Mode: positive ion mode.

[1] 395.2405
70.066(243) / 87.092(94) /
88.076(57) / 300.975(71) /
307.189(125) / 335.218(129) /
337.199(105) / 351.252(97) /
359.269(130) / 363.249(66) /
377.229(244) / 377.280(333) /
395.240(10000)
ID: Losses from the precursor: CO2 to 351.252. Fragments with one fitting formula: 88.076 C4H10NO+, 87.092 C4H11N2+, 70.066 C4H8N+. Possible markers: 70.066 (proline immonium). Formula: undetermined. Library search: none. Retention 380 s. Collision energy 40.

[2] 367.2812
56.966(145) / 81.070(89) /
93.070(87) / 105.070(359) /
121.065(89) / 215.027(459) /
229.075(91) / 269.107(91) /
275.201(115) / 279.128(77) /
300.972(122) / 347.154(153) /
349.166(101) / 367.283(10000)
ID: Tentative composition C20H40NaO4+. This ion alone may not settle the call. Retention 383 s. Collision energy 40.

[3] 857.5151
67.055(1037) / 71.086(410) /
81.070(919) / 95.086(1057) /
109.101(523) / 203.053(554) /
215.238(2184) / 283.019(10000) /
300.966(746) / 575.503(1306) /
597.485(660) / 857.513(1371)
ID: Ion C43H79NaO13P+, likely [M+Na]+ of C43H79O13P; structure open. A better scan would help confirm this. (p = 0.73). Retention 379 s. Collision energy 40.
Fragment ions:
- 67.055: C5H7+
- 71.086: C5H11+
- 81.070: C6H9+
- 95.086: C7H11+
- 109.101: C8H13+
- 203.053: C6H12NaO6+
- 215.238: C14H31O+
- 283.019: C6H13NaO9P+
- 857.513: C43H79NaO13P+ precursor

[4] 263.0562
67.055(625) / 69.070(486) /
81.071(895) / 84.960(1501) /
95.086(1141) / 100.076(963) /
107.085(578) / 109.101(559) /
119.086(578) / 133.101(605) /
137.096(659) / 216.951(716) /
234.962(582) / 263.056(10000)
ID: Fragments with one fitting formula: 119.086 C9H11+, 107.085 C8H11+, 100.076 C5H10NO+, 67.055 C5H7+. Formula: undetermined. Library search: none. The spectrum may be mixed. Retention 379 s. Collision energy 40.

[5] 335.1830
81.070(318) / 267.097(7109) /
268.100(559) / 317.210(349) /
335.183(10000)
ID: Tentative composition C17H28NaO5+. The call may need more than this one scan. The spectrum may be mixed. Retention 380 s. Collision energy 40.

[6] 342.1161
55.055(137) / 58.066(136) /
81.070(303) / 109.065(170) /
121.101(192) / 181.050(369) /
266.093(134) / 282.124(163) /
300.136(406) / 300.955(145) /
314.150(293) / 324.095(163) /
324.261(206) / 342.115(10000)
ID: Fragments with one fitting formula: 109.065 C7H9O+, 81.070 C6H9+, 58.066 C3H8N+, 55.055 C4H7+. Formula: undetermined. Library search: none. Retention 380 s. Collision energy 40.

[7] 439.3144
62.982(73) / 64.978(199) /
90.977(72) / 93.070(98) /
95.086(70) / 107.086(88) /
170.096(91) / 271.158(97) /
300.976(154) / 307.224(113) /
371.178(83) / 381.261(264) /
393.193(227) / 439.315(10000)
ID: Fragments with one fitting formula: 170.096 C12H12N+, 107.086 C8H11+, 95.086 C7H11+, 93.070 C7H9+. Formula: undetermined. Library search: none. Retention 379 s. Collision energy 40.

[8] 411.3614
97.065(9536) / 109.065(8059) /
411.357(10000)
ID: Tentative composition C29H47O+. Class: Steroids and steroid derivatives. (p = 0.76) The spectrum may be mixed. Retention 383 s. Collision energy 40.
Structure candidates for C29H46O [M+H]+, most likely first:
- 0.18 Stigmasta-4,22-dien-3-one, CCC(C=CC(C)C1CCC2C3CCC4=CC(=O)CCC4(C)C3CCC12C)C(C)C
- 0.04 C=C(CCC(C)C1CCC2C3CCC4=CC(=O)CCC4(C)C3CCC12C)C(C)(C)C
- 0.03 CCC(=CCC(C)C)C(C)C1CCC2C3CCC4=CC(=O)CCC4(C)C3CCC12C
- 0.75 other
Fragment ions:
- 97.065: C6H9O+
- 109.065: C7H9O+

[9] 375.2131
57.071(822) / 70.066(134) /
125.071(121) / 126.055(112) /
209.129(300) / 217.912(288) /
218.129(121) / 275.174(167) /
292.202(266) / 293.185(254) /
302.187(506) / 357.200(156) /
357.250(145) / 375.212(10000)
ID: Fragments with one fitting formula: 70.066 C4H8N+, 57.071 C4H9+. Possible markers: 70.066 (proline immonium). Formula: undetermined. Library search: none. Retention 379 s. Collision energy 40.

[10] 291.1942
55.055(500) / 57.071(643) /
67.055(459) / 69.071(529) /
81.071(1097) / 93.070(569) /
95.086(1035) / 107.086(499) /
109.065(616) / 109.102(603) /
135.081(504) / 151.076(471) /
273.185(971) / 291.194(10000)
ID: Losses from the precursor: H2O to 273.185. Candidate ion formulas, none certain: C18H27O3+ (score 0.90, explains 100%). Assuming C18H27O3+: main product ions: 273.185 C18H25O2+, 151.076 C9H11O2+, 135.081 C9H11O+, 109.102 C8H13+, 109.065 C7H9O+, 107.086 C8H11+, 95.086 C7H11+, 93.070 C7H9+, 81.071 C6H9+, 69.071 C5H9+, 67.055 C5H7+, 57.071 C4H9+, 55.055 C4H7+. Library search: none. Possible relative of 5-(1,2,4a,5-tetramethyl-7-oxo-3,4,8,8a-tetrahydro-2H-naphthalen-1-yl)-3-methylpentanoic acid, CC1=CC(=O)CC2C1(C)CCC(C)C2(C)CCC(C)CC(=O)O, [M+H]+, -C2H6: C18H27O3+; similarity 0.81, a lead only. The spectrum may be mixed. Retention 379 s. Collision energy 40.

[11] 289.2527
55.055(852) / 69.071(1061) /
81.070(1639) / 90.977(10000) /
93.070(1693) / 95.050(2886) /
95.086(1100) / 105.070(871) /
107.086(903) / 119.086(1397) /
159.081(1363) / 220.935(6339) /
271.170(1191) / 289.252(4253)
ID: The ion is C20H33O+. The spectrum may be mixed. Retention 381 s. Collision energy 40.

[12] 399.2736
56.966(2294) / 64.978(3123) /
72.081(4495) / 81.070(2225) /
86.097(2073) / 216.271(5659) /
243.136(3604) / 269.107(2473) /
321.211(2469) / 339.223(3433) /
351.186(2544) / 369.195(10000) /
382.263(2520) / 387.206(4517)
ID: Fragments with one fitting formula: 86.097 C5H12N+, 81.070 C6H9+, 72.081 C4H10N+. Possible markers: 86.097 (leucine or isoleucine immonium). Formula: undetermined. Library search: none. Retention 379 s. Collision energy 40.

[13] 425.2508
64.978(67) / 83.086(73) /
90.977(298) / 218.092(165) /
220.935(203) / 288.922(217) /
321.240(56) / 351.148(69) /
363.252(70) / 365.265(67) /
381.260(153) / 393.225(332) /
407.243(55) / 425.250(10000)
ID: Ion C21H38NaO7+, likely [M+Na]+ of C21H38O7; structure open. (p = 0.76). Retention 379 s. Collision energy 40.
Fragment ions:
- 83.086: C6H11+
- 321.240: C18H34NaO3+
- 363.252: C20H36NaO4+
- 381.260: C20H38NaO5+
- 393.225: C20H34NaO6+
- 407.243: C21H36NaO6+
- 425.250: C21H38NaO7+ precursor

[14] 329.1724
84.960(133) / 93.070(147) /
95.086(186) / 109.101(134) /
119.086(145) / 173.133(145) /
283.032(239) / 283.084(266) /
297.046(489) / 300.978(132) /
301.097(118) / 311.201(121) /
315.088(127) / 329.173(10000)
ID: Fragments with one fitting formula: 173.133 C13H17+, 119.086 C9H11+, 109.101 C8H13+, 95.086 C7H11+, 93.070 C7H9+. Formula: undetermined. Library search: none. The spectrum may be mixed. Retention 380 s. Collision energy 40.

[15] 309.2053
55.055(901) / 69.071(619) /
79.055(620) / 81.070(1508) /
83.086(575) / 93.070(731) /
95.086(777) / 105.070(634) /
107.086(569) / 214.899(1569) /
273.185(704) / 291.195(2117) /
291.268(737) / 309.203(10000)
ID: Losses from the precursor: H2O to 291.195, 2 H2O to 273.185. Fragments with one fitting formula: 107.086 C8H11+, 105.070 C8H9+, 95.086 C7H11+, 93.070 C7H9+, 83.086 C6H11+, 81.070 C6H9+, 79.055 C6H7+, 69.071 C5H9+, 55.055 C4H7+. Formula: undetermined. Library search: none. Retention 384 s. Collision energy 40.

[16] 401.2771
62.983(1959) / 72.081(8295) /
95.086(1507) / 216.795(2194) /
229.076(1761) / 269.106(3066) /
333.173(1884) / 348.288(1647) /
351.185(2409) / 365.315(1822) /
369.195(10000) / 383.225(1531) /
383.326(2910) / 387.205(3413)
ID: Fragments with one fitting formula: 95.086 C7H11+, 72.081 C4H10N+. Formula: undetermined. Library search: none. Retention 381 s. Collision energy 40.

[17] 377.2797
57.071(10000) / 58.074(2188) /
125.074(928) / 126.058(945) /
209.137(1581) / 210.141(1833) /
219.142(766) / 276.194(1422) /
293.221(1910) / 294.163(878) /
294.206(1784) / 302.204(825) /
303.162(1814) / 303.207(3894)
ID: Fragments with one fitting formula: 57.071 C4H9+. Candidate ion formulas, none certain: C22H37N2O3+ (score 0.21, explains 28%). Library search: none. The spectrum may be mixed. Retention 381 s. Collision energy 40.

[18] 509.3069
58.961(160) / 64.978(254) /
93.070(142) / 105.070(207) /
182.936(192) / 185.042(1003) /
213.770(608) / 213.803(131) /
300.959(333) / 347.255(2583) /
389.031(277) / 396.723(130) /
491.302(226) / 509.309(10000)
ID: Ion C26H46NaO8+, likely [M+Na]+ of C26H46O8; structure open. A better scan would help confirm this. (p = 0.91). Retention 384 s. Collision energy 40.
Fragment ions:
- 93.070: C7H9+
- 105.070: C8H9+
- 185.042: C6H10NaO5+
- 347.255: C20H36NaO3+
- 509.309: C26H46NaO8+ precursor

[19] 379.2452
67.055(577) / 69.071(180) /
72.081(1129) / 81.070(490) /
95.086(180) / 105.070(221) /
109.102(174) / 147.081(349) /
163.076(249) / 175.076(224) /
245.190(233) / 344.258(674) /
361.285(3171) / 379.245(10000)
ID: The ion is C20H36NaO5+. A better scan would help confirm this. Retention 384 s. Collision energy 40.

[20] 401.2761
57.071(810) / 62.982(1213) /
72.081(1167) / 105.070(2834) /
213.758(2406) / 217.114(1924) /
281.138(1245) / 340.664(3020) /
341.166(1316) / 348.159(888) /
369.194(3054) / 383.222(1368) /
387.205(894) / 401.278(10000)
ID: Tentative composition C22H38N2NaO3+. A better scan would help confirm this. The spectrum may be mixed. Retention 384 s. Collision energy 40.

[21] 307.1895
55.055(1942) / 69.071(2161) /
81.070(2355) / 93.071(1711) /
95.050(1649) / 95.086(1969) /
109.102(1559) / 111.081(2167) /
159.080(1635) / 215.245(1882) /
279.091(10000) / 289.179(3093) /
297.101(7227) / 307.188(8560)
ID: Losses from the precursor: H2O to 289.179. Fragments with one fitting formula: 111.081 C7H11O+, 109.102 C8H13+, 95.086 C7H11+, 95.050 C6H7O+, 93.071 C7H9+, 81.070 C6H9+, 69.071 C5H9+, 55.055 C4H7+. Formula: undetermined. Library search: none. The spectrum may be mixed. Retention 382 s. Collision energy 40.

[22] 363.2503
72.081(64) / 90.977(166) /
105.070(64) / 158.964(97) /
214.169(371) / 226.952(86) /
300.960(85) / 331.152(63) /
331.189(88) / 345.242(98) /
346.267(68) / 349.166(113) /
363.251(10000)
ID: The ion is C20H36NaO4+. This ion alone may not settle the call. Retention 383 s. Collision energy 40.

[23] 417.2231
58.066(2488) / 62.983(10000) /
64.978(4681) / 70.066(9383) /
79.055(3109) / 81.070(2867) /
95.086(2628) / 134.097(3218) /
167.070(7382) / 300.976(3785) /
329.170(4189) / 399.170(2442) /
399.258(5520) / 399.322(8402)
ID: Fragments with one fitting formula: 134.097 C9H12N+, 95.086 C7H11+, 81.070 C6H9+, 79.055 C6H7+, 70.066 C4H8N+, 58.066 C3H8N+. Possible markers: 70.066 (proline immonium). Formula: undetermined. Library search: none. The spectrum may be mixed. Retention 378 s. Collision energy 40.

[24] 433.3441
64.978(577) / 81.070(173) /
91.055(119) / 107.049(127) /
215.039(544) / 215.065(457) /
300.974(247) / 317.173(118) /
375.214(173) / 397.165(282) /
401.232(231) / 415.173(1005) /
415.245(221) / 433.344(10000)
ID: Tentative composition C29H46NaO+. This ion alone may not settle the call. Retention 380 s. Collision energy 40.

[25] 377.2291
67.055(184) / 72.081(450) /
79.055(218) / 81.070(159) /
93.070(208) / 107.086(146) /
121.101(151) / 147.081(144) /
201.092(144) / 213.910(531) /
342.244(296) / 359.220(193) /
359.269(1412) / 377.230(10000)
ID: Tentative composition C20H34NaO5+. Retention 378 s. Collision energy 40.

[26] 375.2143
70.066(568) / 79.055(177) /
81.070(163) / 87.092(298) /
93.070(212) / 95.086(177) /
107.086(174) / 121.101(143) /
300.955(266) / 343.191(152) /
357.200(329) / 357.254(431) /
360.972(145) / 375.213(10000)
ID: Fragments with one fitting formula: 121.101 C9H13+, 107.086 C8H11+, 95.086 C7H11+, 93.070 C7H9+, 87.092 C4H11N2+, 81.070 C6H9+, 79.055 C6H7+, 70.066 C4H8N+. Possible markers: 70.066 (proline immonium). Formula: undetermined. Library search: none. The spectrum may be mixed. Retention 378 s. Collision energy 40.

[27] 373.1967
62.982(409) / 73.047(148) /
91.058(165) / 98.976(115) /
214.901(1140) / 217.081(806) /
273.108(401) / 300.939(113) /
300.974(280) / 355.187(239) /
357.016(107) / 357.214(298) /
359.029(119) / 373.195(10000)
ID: Losses from the precursor: H2O to 355.187. Formula: undetermined. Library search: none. Retention 382 s. Collision energy 40.

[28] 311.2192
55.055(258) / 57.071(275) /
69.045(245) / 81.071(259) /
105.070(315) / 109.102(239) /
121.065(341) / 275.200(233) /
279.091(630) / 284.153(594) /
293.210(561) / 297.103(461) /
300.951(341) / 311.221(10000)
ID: Losses from the precursor: H2O to 293.210, 2 H2O to 275.200. Fragments with one fitting formula: 109.102 C8H13+, 105.070 C8H9+, 81.071 C6H9+, 69.045 C3H5N2+, 57.071 C4H9+, 55.055 C4H7+. Formula: undetermined. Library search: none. Retention 382 s. Collision energy 40.

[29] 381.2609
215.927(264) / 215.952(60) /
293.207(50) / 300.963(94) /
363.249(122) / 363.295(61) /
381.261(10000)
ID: Tentative composition C20H38NaO5+. A better scan would help confirm this. Retention 384 s. Collision energy 40.

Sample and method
Organism or sample type: Triticum aestivum
Instrument: Thermo Q Exactive HF-X Orbitrap
This injection: method: positive polarity, C18; material: grain; extract: 80% methanol; strain: Zhengmai 7698; sample source: wheat grains; cultivar: ZM7698
Project: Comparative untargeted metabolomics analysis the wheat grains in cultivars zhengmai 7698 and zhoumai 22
